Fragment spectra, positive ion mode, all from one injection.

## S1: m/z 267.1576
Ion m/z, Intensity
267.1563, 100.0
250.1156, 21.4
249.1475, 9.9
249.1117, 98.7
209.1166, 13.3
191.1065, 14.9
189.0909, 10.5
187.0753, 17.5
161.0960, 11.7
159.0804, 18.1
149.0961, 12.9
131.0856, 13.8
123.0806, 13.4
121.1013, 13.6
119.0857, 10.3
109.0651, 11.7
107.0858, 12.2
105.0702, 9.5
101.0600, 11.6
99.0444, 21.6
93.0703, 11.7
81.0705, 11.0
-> Mass differences fit H2O to 249.1475. Small ions: 131.0856 C10H11+, 121.1013 C9H13+, 119.0857 C9H11+, 109.0651 C7H9O+, 107.0858 C8H11+, 105.0702 C8H9+, 101.0600 C5H9O2+, 99.0444 C5H7O2+, 93.0703 C7H9+, 81.0705 C6H9+. Observed at 2.4 min.

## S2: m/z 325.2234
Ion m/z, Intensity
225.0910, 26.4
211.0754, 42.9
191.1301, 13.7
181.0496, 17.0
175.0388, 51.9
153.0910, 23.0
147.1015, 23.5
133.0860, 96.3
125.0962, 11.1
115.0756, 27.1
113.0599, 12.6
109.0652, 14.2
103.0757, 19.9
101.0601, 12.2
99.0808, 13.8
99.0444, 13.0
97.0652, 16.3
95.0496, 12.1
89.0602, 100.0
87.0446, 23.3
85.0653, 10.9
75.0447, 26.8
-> C15H33O7+; most likely C15H32O7 as [M+H]+. No structure assigned. A better scan would help confirm this. Estimated probability 0.80. Observed at 2.4 min.
Peaks: 153.0910 C9H13O2+ | 147.1015 C7H15O3+ | 125.0962 C8H13O+ | 115.0756 C6H11O2+ | 113.0599 C6H9O2+ | 109.0652 C7H9O+ | 103.0757 C5H11O2+ | 101.0601 C5H9O2+ | 99.0808 C6H11O+ | 99.0444 C5H7O2+ | 97.0652 C6H9O+ | 95.0496 C6H7O+ | 89.0602 C4H9O2+ | 87.0446 C4H7O2+ | 85.0653 C5H9O+ | 75.0447 C3H7O2+

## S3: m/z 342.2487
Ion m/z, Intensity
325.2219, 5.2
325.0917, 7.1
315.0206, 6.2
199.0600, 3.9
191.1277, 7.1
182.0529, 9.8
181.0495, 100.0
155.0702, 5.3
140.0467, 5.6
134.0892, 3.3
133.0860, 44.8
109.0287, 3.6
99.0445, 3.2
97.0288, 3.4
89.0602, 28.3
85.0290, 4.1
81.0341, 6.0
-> C15H36NO7+; most likely C15H32O7 as [M+NH4]+. No structure assigned. Observed at 2.5 min.

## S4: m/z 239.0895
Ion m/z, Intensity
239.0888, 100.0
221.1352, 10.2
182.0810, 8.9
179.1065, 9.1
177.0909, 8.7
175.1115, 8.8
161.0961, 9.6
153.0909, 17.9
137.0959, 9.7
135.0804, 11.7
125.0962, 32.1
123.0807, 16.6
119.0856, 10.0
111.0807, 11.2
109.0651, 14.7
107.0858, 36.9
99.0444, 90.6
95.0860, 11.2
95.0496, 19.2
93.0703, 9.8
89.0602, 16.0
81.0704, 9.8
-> C10H16NaO5+; most likely C10H16O5 as [M+Na]+. No structure assigned. Estimated probability 0.83. Observed at 2.4 min.
Peaks: 239.0888 C10H16NaO5+ (precursor) | 153.0909 C9H13O2+ (loss of CH3NaO3) | 137.0959 C9H13O+ | 135.0804 C9H11O+ | 125.0962 C8H13O+ | 123.0807 C8H11O+ | 119.0856 C9H11+ | 111.0807 C7H11O+ | 109.0651 C7H9O+ | 107.0858 C8H11+ | 99.0444 C5H7O2+ | 95.0860 C7H11+ | 95.0496 C6H7O+ | 93.0703 C7H9+ | 89.0602 C4H9O2+ | 81.0704 C6H9+

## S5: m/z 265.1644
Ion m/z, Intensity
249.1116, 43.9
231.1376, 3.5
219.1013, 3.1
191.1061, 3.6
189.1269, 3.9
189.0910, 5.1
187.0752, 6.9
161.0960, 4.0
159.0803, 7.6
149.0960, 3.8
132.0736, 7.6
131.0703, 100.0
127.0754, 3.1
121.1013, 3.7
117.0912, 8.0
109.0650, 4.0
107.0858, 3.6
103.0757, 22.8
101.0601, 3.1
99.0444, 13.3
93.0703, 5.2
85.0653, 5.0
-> Best ion formula, uncertain: C12H25O6+. Estimated probability 0.61. Observed at 2.5 min.
Candidates for C12H24O6 [M+H]+, with the chance of each: CC(O)COC(C)COC(C)COC(C)C(=O)O (in silico), p=0.09 | 2-[2-(2-hydroxypropoxy)propoxy]propyl 2-hydroxypropanoate, CC(O)COC(C)COC(C)COC(=O)C(C)O, p=0.07 | 18-Crown-6, C1COCCOCCOCCOCCOCCO1, p=0.03 | other, p=0.81
Peaks: 161.0960 C11H13O+ | 131.0703 C6H11O3+ | 117.0912 C6H13O2+ | 109.0650 C7H9O+ | 103.0757 C5H11O2+ | 99.0444 C5H7O2+ | 93.0703 C7H9+ | 85.0653 C5H9O+

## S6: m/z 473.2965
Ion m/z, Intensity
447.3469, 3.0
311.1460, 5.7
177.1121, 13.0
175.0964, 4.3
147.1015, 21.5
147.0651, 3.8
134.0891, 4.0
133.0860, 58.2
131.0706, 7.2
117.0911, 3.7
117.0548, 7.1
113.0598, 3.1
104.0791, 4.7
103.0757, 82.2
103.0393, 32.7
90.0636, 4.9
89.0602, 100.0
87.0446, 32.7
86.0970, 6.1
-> Tentatively COCCOCCOCCOCCOCCOCCOCCOCCOCCOCCO (C21H44O11, [M+H]+). Estimated probability 0.59. Observed at 2.5 min.
Candidates for C21H44O11 [M+H]+, with the chance of each: COCCOCCOCCOCCOCCOCCOCCOCCOCCOCCO, p=0.59 | other, p=0.41
Peaks: 175.0964 C8H15O4+ | 147.1015 C7H15O3+ | 131.0706 C6H11O3+ | 117.0548 C5H9O3+ | 103.0757 C5H11O2+ | 103.0393 C4H7O3+ | 89.0602 C4H9O2+ | 87.0446 C4H7O2+

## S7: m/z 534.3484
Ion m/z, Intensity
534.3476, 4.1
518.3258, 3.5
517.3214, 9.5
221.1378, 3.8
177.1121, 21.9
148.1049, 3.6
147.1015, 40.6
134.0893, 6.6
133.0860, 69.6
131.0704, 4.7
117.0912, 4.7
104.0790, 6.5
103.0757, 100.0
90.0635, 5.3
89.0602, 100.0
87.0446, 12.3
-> Likely COCCOCCOCCOCCOCCOCCOCCOCCOCCOCCOCCO (C23H48O12, [M+NH4]+). Estimated probability 0.77. Observed at 2.6 min.
Candidates for C23H48O12 [M+NH4]+, with the chance of each: COCCOCCOCCOCCOCCOCCOCCOCCOCCOCCOCCO, p=0.77 | other, p=0.23
Peaks: 534.3476 C23H52NO12+ (precursor) | 517.3214 C23H49O12+ (loss of NH3) | 147.1015 C7H15O3+ | 131.0704 C6H11O3+ | 117.0912 C6H13O2+ | 103.0757 C5H11O2+ | 89.0602 C4H9O2+ | 87.0446 C4H7O2+

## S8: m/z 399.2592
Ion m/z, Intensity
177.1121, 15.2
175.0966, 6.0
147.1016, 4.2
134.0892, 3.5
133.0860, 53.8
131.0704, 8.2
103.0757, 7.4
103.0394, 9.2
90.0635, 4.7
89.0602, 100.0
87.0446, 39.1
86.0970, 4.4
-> C18H39O9+; most likely C18H38O9 as [M+H]+. No structure assigned. Estimated probability 0.88. Observed at 2.4 min.
Peaks: 175.0966 C8H15O4+ | 147.1016 C7H15O3+ | 131.0704 C6H11O3+ | 103.0757 C5H11O2+ | 103.0394 C4H7O3+ | 89.0602 C4H9O2+ | 87.0446 C4H7O2+

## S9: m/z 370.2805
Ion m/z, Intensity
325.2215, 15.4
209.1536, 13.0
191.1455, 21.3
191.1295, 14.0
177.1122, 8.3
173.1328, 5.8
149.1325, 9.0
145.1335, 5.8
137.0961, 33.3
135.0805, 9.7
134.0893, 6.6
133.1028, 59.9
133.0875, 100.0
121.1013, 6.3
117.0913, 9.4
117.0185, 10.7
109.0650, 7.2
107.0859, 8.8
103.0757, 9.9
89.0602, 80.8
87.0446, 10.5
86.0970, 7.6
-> Best ion formula, uncertain: C17H40NO7+. A better scan would help confirm this. Observed at 2.5 min.

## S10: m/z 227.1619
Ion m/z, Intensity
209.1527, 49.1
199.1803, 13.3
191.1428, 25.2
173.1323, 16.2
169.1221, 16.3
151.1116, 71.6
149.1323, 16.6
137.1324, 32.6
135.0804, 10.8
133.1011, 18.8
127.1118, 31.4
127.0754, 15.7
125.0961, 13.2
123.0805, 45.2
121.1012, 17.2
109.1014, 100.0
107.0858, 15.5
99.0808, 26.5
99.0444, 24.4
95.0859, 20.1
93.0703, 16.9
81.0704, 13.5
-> Mass differences fit H2O to 209.1527. Observed at 2.5 min.

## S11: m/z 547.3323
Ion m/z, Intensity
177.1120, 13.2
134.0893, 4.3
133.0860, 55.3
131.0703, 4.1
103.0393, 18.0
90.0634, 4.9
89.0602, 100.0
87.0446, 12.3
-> Likely dodecaethylene glycol, OCCOCCOCCOCCOCCOCCOCCOCCOCCOCCOCCOCCO (C24H50O13, [M+H]+). Likely class: Organooxygen compounds. Estimated probability 0.83. Observed at 2.4 min.
Candidates for C24H50O13 [M+H]+, with the chance of each: dodecaethylene glycol, OCCOCCOCCOCCOCCOCCOCCOCCOCCOCCOCCOCCO, p=0.83 | other, p=0.17
Peaks: 131.0703 C6H11O3+ | 103.0393 C4H7O3+ | 89.0602 C4H9O2+ | 87.0446 C4H7O2+

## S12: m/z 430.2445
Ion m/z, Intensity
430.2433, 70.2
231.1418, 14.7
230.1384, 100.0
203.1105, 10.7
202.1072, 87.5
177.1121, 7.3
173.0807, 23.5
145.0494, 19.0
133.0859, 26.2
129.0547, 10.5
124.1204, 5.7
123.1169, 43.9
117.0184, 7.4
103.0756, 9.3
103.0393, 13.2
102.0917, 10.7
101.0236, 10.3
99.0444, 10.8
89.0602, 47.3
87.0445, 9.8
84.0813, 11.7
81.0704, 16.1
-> C21H36NO8+; most likely C21H35NO8 as [M+H]+. No structure assigned. Estimated probability 0.89. Observed at 2.6 min.
Candidates for C21H35NO8 [M+H]+, with the chance of each: CCOC(=O)CCC(=O)OCCN1C(C)(C)CC(OC(=O)CCC(=O)O)CC1(C)C (in silico), p=0.20 | other, p=0.80
Peaks: 430.2433 C21H36NO8+ (precursor) | 230.1384 C11H20NO4+ | 202.1072 C9H16NO4+ | 173.0807 C8H13O4+ | 145.0494 C6H9O4+ | 129.0547 C6H9O3+ | 123.1169 C9H15+ | 117.0184 C4H5O4+ | 103.0756 C5H11O2+ | 103.0393 C4H7O3+ | 102.0917 C5H12NO+ | 101.0236 C4H5O3+ | 99.0444 C5H7O2+ | 89.0602 C4H9O2+ | 87.0445 C4H7O2+ | 84.0813 C5H10N+ | 81.0704 C6H9+

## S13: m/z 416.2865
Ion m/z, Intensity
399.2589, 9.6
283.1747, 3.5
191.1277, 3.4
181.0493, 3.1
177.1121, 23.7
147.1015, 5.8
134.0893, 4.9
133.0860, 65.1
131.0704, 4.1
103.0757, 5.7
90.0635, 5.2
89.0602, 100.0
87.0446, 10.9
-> C18H42NO9+; most likely C18H38O9 as [M+NH4]+. No structure assigned. Likely class: Organooxygen compounds. Estimated probability 0.80. Observed at 2.4 min.
Candidates for C18H38O9 [M+NH4]+, with the chance of each: 3,6,9,12,15,18,21,24-octaoxahexacosan-1-ol, CCOCCOCCOCCOCCOCCOCCOCCOCCO, p=0.41 | other, p=0.59
Peaks: 399.2589 C18H39O9+ (loss of NH3) | 147.1015 C7H15O3+ | 131.0704 C6H11O3+ | 103.0757 C5H11O2+ | 89.0602 C4H9O2+ | 87.0446 C4H7O2+

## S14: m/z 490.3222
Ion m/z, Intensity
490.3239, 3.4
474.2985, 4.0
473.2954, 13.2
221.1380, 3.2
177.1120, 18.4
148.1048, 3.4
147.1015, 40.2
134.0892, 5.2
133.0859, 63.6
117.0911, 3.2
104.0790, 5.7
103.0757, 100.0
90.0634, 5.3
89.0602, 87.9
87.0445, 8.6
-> Likely COCCOCCOCCOCCOCCOCCOCCOCCOCCOCCO (C21H44O11, [M+NH4]+). Likely class: Organooxygen compounds. Estimated probability 0.75. Observed at 2.5 min.
Candidates for C21H44O11 [M+NH4]+, with the chance of each: COCCOCCOCCOCCOCCOCCOCCOCCOCCOCCO, p=0.75 | other, p=0.25
Peaks: 490.3239 C21H48NO11+ (precursor) | 473.2954 C21H45O11+ (loss of NH3) | 147.1015 C7H15O3+ | 103.0757 C5H11O2+ | 89.0602 C4H9O2+ | 87.0445 C4H7O2+

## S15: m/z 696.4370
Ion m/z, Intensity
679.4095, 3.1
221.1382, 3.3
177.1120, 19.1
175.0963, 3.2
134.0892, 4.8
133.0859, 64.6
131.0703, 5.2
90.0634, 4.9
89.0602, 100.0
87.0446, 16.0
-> Likely HO-PEG15-OH, OCCOCCOCCOCCOCCOCCOCCOCCOCCOCCOCCOCCOCCOCCOCCO (C30H62O16, [M+NH4]+). Likely class: Organooxygen compounds. Estimated probability 0.89. Observed at 2.6 min.
Candidates for C30H62O16 [M+NH4]+, with the chance of each: HO-PEG15-OH, OCCOCCOCCOCCOCCOCCOCCOCCOCCOCCOCCOCCOCCOCCOCCO, p=0.89 | other, p=0.11
Peaks: 131.0703 C6H11O3+ | 89.0602 C4H9O2+ | 87.0446 C4H7O2+

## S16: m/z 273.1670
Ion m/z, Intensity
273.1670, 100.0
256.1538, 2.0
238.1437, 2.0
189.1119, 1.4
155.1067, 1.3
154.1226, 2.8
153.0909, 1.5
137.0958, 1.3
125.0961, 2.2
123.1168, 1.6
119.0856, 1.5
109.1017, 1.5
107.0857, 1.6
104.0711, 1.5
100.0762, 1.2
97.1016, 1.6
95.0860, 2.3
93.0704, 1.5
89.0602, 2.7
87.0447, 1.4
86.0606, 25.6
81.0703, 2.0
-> Small ions: 123.1168 C9H15+, 119.0856 C9H11+, 109.1017 C8H13+, 107.0857 C8H11+, 97.1016 C7H13+, 95.0860 C7H11+, 93.0704 C7H9+, 89.0602 C4H9O2+, 81.0703 C6H9+. Observed at 2.5 min.

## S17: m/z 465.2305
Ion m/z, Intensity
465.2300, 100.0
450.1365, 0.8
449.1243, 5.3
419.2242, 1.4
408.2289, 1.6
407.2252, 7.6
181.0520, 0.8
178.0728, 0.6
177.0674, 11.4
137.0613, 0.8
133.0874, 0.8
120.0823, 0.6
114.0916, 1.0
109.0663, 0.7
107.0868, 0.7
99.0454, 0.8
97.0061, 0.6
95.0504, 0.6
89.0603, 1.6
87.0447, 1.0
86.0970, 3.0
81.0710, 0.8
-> Mass differences fit CH2O2 to 419.2242. Small ions: 114.0916 C6H12NO+, 89.0603 C4H9O2+, 87.0447 C4H7O2+, 86.0970 C5H12N+. Observed at 2.5 min.

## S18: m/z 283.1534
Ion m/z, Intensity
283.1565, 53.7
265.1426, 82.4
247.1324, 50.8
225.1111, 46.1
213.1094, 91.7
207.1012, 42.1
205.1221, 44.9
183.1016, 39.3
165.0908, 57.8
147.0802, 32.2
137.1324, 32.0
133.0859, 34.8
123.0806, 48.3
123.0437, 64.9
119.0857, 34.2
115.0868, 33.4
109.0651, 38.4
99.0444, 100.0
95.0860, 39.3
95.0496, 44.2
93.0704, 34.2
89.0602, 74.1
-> Mass differences fit H2O to 265.1426, 2 H2O to 247.1324. Small ions: 137.1324 C10H17+, 119.0857 C9H11+, 115.0868 C5H11N2O+, 109.0651 C7H9O+, 99.0444 C5H7O2+, 95.0860 C7H11+, 95.0496 C6H7O+, 93.0704 C7H9+, 89.0602 C4H9O2+. Observed at 2.5 min.

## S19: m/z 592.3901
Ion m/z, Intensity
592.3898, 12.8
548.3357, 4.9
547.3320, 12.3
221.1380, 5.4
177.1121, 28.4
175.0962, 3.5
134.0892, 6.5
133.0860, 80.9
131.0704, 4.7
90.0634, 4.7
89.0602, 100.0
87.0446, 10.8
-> C26H58NO13+; most likely C26H54O13 as [M+NH4]+. No structure assigned. Likely class: Organooxygen compounds. Estimated probability 0.77. Observed at 2.4 min.
Candidates for C26H54O13 [M+NH4]+, with the chance of each: CCOCCOCCOCCOCCOCCOCCOCCOCCOCCOCCOCCOCCO, p=0.43 | OCCOCCOCCOCCOCCOCCCCOCCOCCOCCOCCOCCOCCO, p=0.05 | other, p=0.52
Peaks: 592.3898 C26H58NO13+ (precursor) | 547.3320 C24H51O13+ (loss of C2H7N) | 221.1380 C10H21O5+ | 131.0704 C6H11O3+ | 89.0602 C4H9O2+ | 87.0446 C4H7O2+

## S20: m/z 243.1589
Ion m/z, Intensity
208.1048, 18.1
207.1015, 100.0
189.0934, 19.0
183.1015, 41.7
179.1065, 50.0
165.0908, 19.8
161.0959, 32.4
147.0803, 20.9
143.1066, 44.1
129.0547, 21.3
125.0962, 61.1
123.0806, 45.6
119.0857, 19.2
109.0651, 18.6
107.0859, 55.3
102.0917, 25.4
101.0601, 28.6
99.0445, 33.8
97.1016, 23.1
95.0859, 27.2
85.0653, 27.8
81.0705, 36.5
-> C13H23O4+; most likely C13H22O4 as [M+H]+. No structure assigned. Estimated probability 0.89. Observed at 2.5 min.
Peaks: 183.1015 C10H15O3+ (loss of C3H8O) | 179.1065 C11H15O2+ (loss of C2H8O2) | 165.0908 C10H13O2+ (loss of C3H10O2) | 161.0959 C11H13O+ (loss of C2H10O3) | 147.0803 C10H11O+ (loss of C3H12O3) | 143.1066 C8H15O2+ | 129.0547 C6H9O3+ | 125.0962 C8H13O+ | 123.0806 C8H11O+ | 119.0857 C9H11+ | 109.0651 C7H9O+ | 107.0859 C8H11+ | 101.0601 C5H9O2+ | 99.0445 C5H7O2+ | 97.1016 C7H13+ | 95.0859 C7H11+ | 85.0653 C5H9O+ | 81.0705 C6H9+

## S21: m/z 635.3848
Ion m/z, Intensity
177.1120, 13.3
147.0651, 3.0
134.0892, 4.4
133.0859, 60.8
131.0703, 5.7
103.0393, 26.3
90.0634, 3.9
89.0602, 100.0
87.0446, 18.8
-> Likely HO-PEG14-OH, OCCOCCOCCOCCOCCOCCOCCOCCOCCOCCOCCOCCOCCOCCO (C28H58O15, [M+H]+). Likely class: Organooxygen compounds. Estimated probability 0.82. Observed at 2.6 min.
Candidates for C28H58O15 [M+H]+, with the chance of each: HO-PEG14-OH, OCCOCCOCCOCCOCCOCCOCCOCCOCCOCCOCCOCCOCCOCCO, p=0.82 | other, p=0.18
Peaks: 131.0703 C6H11O3+ | 103.0393 C4H7O3+ | 89.0602 C4H9O2+ | 87.0446 C4H7O2+

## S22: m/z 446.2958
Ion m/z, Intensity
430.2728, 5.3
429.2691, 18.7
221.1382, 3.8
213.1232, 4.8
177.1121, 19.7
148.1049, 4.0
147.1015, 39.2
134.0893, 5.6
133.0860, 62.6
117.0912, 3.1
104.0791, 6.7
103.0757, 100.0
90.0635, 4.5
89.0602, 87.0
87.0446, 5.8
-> Likely nonaethylene glycol monomethyl ether, COCCOCCOCCOCCOCCOCCOCCOCCOCCO (C19H40O10, [M+NH4]+). Likely class: Organooxygen compounds. Estimated probability 0.73. Observed at 2.4 min.
Candidates for C19H40O10 [M+NH4]+, with the chance of each: nonaethylene glycol monomethyl ether, COCCOCCOCCOCCOCCOCCOCCOCCOCCO, p=0.73 | other, p=0.27
Peaks: 429.2691 C19H41O10+ (loss of NH3) | 147.1015 C7H15O3+ | 103.0757 C5H11O2+ | 89.0602 C4H9O2+ | 87.0446 C4H7O2+

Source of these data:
Listed for the study as a whole: Homo sapiens, environmental samples
Acquired on: Orbitrap (Q-Exactive)
Study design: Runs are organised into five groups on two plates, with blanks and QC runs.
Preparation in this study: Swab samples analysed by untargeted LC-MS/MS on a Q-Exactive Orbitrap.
Material: swab
